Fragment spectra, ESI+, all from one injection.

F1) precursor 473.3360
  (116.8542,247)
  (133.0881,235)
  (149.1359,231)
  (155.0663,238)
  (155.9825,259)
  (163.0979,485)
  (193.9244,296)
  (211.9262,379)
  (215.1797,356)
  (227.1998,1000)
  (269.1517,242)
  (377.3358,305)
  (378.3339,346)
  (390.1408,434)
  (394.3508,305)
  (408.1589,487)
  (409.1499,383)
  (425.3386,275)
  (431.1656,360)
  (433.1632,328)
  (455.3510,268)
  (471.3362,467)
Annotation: Unassigned. Retention 373 s.

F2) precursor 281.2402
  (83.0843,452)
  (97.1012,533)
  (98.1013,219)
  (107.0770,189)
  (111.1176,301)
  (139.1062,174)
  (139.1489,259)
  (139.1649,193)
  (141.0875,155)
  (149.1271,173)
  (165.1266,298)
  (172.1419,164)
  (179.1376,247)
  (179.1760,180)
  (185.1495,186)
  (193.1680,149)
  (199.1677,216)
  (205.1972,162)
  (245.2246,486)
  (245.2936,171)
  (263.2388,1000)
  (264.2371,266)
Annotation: No annotation. Retention 367 s.

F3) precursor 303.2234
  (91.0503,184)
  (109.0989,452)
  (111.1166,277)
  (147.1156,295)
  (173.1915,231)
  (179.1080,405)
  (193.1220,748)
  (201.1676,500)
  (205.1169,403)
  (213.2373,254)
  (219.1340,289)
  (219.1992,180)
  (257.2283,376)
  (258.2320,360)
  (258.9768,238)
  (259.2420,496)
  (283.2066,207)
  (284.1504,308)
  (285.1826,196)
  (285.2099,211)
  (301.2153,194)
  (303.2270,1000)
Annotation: Fragments with one fitting formula: 173.1915 C11H25O+. Retention 369 s.

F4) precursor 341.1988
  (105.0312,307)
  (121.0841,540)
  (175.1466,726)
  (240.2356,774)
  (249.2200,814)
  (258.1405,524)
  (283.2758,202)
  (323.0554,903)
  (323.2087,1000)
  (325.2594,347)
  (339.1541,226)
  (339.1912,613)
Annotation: Best ion formula, uncertain: C15H33O6S+. A better scan would help confirm this. Retention 349 s.

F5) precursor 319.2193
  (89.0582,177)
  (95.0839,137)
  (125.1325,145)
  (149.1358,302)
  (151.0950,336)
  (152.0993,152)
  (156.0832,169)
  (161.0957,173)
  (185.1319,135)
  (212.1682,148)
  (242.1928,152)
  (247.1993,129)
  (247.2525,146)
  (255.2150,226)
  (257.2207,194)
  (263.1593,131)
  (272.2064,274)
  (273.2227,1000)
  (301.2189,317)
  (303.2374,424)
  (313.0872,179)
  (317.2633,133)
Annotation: Precursor loses C4H8 to 263.1593. Fragments with one fitting formula: 125.1325 C9H17+, 89.0582 C4H9O2+. Retention 370 s.

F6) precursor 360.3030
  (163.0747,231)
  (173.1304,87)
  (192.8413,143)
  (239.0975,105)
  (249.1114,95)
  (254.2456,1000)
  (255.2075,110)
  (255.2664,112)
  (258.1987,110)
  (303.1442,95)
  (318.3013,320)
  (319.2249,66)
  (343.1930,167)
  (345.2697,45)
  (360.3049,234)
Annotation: Tentative formulas, best first: C22H38N3O+, score 0.12. Retention 367 s.

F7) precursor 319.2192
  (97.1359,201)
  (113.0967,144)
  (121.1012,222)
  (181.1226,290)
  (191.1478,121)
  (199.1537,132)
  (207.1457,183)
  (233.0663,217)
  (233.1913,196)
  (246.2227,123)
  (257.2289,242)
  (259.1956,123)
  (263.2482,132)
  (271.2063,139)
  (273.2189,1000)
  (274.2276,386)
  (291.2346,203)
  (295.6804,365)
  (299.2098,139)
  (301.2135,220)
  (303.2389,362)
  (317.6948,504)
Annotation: Best ion formula, uncertain: C20H29O3+. What was isolated is the M+2 isotope of that ion. Retention 337 s.

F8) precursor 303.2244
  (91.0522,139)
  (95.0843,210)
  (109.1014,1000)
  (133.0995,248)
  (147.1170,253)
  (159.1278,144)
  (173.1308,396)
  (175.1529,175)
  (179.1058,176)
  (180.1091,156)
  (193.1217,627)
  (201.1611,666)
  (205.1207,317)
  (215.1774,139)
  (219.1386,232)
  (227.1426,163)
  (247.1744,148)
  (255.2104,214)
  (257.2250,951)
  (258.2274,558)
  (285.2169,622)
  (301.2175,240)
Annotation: Tentative formulas, best first: C15H31N2O4+, score 0.64. Top candidate: [M+H]+ of C15H30N2O4. Assuming C15H31N2O4+: main product ions: 285.2169 C15H29N2O3+, 257.2250 C14H29N2O2+, 215.1774 C11H23N2O2+, 201.1611 C10H21N2O2+, 193.1217 C12H17O2+, 173.1308 C13H17+, 147.1170 C11H15+, 133.0995 C10H13+, 109.1014 C8H13+, 95.0843 C7H11+, 91.0522 C7H7+. Retention 353 s.

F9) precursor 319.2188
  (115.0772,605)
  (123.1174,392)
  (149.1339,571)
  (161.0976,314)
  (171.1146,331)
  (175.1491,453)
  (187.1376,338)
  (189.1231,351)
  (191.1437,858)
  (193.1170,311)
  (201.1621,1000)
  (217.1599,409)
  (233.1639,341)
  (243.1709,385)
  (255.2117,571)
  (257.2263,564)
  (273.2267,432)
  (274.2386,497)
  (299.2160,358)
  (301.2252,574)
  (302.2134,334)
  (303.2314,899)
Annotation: Fragments with one fitting formula: 149.1339 C11H17+, 123.1174 C9H15+. Retention 353 s.

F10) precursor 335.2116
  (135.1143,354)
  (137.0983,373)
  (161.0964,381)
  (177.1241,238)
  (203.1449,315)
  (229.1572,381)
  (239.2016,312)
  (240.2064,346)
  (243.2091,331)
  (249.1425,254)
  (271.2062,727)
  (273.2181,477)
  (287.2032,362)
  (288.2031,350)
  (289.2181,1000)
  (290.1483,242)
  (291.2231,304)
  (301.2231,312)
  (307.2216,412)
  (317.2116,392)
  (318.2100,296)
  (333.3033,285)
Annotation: Best ion formula, uncertain: C20H29O4+. What was isolated is the M+2 isotope of that ion. Retention 328 s.

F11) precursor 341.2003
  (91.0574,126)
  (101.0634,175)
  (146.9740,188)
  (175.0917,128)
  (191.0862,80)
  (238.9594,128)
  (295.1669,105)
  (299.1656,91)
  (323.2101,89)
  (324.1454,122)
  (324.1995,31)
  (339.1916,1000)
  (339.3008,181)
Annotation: Best ion formula, uncertain: C15H33O6S+. A better scan would help confirm this. Much of the strong signal is not assigned to this ion. Retention 348 s.

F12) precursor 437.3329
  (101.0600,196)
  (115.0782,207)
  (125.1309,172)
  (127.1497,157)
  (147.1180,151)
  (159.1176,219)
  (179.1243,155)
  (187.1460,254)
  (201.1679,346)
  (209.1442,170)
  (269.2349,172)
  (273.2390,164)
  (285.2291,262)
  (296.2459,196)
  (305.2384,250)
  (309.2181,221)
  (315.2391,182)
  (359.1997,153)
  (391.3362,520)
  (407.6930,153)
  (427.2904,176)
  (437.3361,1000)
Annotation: Fragments with one fitting formula: 127.1497 C9H19+, 125.1309 C9H17+. Retention 355 s.

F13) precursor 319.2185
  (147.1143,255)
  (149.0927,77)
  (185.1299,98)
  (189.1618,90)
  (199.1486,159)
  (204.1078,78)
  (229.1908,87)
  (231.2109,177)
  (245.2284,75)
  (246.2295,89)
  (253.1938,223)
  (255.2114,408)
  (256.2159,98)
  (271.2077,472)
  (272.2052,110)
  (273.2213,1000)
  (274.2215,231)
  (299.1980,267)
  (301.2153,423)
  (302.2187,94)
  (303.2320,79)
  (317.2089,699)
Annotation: Best ion formula, uncertain: C20H29O3+. What was isolated is the M+2 isotope of that ion. Retention 347 s.

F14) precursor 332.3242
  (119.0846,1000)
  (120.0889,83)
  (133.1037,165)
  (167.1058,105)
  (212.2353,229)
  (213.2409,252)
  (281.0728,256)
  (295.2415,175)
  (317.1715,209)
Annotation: Best ion formula, uncertain: C21H43NNa+. Another ion of the same compound would help confirm this. Retention 376 s.

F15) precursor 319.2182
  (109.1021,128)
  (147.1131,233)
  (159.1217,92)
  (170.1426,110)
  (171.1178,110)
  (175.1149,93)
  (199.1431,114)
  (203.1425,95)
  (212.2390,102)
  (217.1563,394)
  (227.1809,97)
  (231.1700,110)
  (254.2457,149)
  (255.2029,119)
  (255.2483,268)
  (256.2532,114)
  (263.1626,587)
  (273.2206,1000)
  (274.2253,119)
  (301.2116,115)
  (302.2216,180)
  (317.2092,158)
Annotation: Precursor loses CH2O2 + H2O to 255.2029. Fragments with one fitting formula: 109.1021 C8H13+. Retention 363 s.

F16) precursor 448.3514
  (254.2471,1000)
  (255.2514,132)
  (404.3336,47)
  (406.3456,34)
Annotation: Tentative formulas, best first: C26H46N3O3+, score 0.09. Retention 366 s.

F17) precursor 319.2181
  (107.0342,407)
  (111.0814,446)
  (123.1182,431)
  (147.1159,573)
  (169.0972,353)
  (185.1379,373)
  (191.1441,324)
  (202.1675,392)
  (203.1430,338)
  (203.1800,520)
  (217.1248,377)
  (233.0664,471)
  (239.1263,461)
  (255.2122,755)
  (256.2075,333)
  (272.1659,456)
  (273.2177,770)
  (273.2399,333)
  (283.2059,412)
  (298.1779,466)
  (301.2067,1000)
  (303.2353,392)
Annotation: Precursor loses H2O to 301.2067. Fragments with one fitting formula: 123.1182 C9H15+. Retention 340 s.

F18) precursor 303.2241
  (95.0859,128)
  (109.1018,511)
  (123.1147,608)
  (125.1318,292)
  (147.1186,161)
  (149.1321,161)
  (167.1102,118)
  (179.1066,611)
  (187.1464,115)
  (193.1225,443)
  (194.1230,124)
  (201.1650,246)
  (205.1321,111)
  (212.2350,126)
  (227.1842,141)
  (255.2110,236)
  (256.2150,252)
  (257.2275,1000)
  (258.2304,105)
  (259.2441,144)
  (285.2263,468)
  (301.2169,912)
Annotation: Fragments with one fitting formula: 125.1318 C9H17+. Retention 354 s.

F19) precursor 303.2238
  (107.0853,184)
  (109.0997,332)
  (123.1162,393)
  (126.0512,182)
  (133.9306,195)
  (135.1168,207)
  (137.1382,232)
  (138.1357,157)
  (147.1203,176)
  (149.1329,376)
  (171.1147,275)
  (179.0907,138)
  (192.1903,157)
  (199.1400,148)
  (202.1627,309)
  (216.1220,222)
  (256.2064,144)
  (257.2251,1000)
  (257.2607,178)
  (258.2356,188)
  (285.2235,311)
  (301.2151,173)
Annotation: Unassigned. Retention 367 s.

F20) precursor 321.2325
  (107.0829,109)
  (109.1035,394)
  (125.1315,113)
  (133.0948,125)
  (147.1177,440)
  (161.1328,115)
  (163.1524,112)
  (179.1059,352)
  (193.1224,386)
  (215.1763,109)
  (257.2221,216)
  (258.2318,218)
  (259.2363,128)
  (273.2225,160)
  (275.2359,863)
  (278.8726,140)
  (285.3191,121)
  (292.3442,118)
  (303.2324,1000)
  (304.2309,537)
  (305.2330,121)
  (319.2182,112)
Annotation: Best ion formula, uncertain: C20H31O3+. What was isolated is the M+2 isotope of that ion. Retention 377 s.

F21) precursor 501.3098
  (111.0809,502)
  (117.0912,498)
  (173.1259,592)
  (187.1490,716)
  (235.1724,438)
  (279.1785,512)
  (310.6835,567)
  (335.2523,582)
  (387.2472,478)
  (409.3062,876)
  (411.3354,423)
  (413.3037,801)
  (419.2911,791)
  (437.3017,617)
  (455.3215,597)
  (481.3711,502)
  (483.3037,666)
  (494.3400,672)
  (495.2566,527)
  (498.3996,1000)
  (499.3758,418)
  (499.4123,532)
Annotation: Best ion formula, uncertain: C23H49O9S+. A better scan would help confirm this. Retention 354 s.

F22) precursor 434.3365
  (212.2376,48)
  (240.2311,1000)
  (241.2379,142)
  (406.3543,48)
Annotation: Tentative formulas, best first: C25H44N3O3+, score 0.46; C30H44NO+, score 0.12. Retention 359 s.

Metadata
Organism or sample type: Homo sapiens
Instrument: maXis
Preparation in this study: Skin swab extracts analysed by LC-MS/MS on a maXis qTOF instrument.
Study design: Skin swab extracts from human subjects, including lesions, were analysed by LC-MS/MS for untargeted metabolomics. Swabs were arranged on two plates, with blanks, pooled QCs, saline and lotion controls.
Material: skin swab extract
Project: skin swabs
Accession: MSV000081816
